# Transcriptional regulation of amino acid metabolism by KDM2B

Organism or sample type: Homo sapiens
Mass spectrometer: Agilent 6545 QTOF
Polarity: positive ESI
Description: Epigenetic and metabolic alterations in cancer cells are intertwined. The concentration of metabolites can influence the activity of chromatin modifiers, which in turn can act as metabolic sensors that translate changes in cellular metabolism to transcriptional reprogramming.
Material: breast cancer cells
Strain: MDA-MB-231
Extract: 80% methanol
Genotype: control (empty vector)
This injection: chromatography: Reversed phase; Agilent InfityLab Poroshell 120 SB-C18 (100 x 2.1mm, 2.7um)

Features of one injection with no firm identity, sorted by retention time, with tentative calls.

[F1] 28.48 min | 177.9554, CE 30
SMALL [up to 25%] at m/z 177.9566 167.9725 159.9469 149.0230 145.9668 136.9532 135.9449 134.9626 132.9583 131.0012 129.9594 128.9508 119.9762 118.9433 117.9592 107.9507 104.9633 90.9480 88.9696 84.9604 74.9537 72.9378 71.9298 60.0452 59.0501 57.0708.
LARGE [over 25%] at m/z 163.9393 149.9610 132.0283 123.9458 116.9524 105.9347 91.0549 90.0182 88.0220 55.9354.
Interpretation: Likely inorganic or metal-containing ion.

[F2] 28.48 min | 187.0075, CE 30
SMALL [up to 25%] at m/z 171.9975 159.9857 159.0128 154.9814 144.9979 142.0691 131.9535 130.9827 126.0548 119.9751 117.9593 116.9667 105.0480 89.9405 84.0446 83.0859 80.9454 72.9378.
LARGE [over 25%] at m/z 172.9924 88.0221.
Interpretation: No formula scored well. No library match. The spectrum may be mixed.

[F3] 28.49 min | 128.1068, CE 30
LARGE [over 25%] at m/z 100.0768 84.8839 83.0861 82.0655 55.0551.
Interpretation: Likely formula C7H13NO ([M+H]+, ion C7H14NO+).
Candidates for C7H13NO [M+H]+, with the chance of each: N-Cyclohexylformamide, O=CNC1CCCCC1, p=0.30; Cyclohexanecarboxamide, NC(=O)C1CCCCC1, p=0.04; not listed, p=0.66
Fragment ions: 55.0551 C4H7+ loss of C3H7NO; 82.0655 C5H8N+ loss of C2H6O; 83.0861 C6H11+ loss of CH3NO; 100.0768 C5H10NO+ loss of C2H4

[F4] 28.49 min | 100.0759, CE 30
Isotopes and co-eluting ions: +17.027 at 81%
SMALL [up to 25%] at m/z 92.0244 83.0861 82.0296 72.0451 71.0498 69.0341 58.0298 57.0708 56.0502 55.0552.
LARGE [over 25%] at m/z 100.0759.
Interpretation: Mass differences fit C2H4 to 72.0451, CH5N to 69.0341, C3H6 to 58.0298, CH3NO to 55.0552. By mass alone: 72.0451 C3H6NO+, 71.0498 C4H7O+, 69.0341 C4H5O+, 56.0502 C3H6N+. No formula scored well. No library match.

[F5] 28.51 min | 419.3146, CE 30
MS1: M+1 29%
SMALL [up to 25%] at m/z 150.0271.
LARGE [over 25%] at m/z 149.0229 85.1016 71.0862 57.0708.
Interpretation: By mass alone: 85.1016 C6H13+, 71.0862 C5H11+. No formula scored well. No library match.

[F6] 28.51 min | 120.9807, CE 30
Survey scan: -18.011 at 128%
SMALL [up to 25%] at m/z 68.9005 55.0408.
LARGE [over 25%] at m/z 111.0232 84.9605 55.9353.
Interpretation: Likely inorganic or metal-containing ion. A better scan would help confirm this.

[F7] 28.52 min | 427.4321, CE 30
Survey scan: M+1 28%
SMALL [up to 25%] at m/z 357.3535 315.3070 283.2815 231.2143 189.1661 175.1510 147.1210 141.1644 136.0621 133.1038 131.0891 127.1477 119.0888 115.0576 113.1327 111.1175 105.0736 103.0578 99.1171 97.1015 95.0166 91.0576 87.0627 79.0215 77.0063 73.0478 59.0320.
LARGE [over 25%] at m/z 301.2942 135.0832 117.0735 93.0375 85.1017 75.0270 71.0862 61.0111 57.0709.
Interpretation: By mass alone: 141.1644 C10H21+, 136.0621 C5H6N5+, 113.1327 C8H17+, 111.1175 C8H15+, 99.1171 C7H15+, 97.1015 C7H13+, 85.1017 C6H13+, 71.0862 C5H11+. No formula scored well. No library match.

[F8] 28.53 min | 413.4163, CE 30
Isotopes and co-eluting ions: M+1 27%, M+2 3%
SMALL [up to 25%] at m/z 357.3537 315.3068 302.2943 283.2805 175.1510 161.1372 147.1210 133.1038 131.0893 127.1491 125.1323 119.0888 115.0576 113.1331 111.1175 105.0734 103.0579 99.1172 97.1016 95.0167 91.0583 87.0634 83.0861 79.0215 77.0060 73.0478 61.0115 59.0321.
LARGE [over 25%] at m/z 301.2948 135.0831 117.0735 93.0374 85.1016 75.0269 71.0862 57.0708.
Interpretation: By mass alone: 125.1323 C9H17+, 113.1331 C8H17+, 111.1175 C8H15+, 99.1172 C7H15+, 97.1016 C7H13+, 85.1016 C6H13+, 83.0861 C6H11+, 71.0862 C5H11+. No formula scored well. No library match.

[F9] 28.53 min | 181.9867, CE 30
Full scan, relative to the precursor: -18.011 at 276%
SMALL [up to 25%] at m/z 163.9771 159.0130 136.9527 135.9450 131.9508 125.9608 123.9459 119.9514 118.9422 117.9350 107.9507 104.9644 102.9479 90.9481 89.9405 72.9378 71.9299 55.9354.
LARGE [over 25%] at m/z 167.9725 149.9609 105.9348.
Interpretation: Likely inorganic or metal-containing ion.

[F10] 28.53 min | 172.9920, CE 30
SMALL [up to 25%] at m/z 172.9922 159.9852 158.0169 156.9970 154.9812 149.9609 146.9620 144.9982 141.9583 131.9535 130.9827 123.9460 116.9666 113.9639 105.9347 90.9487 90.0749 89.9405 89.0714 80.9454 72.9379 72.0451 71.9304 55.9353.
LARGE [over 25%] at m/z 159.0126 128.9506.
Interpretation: Likely inorganic or metal-containing ion.

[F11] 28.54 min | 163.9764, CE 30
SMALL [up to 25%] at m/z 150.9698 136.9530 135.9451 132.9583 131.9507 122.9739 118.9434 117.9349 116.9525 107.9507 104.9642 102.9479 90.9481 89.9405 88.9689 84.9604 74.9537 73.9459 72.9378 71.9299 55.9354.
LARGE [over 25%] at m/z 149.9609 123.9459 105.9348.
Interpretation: Likely inorganic or metal-containing ion.

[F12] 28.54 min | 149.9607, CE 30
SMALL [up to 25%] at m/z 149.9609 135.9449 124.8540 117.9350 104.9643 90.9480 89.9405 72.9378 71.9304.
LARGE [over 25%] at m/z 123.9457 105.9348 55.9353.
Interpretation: Likely inorganic or metal-containing ion.

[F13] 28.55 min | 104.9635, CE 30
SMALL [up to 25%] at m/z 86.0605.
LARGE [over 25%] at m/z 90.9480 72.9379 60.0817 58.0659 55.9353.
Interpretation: Reads as iron adduct ion (FeCH5O2+).

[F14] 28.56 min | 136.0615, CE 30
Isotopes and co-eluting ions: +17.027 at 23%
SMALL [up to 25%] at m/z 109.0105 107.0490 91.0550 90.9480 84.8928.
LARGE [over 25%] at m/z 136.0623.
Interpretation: Best ion formula, uncertain: C5H6N5+. Possibly formed in the source.

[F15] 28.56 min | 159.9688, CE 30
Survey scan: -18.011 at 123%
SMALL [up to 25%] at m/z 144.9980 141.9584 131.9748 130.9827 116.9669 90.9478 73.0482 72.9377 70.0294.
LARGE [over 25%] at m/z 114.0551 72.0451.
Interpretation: Likely inorganic or metal-containing ion. A better scan would help confirm this.

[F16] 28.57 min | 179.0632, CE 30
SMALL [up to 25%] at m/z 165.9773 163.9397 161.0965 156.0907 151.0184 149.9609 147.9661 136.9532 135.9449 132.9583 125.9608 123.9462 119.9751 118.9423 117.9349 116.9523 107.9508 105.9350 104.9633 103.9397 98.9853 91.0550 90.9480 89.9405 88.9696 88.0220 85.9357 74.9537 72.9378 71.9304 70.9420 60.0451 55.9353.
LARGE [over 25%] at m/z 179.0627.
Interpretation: Likely inorganic or metal-containing ion.
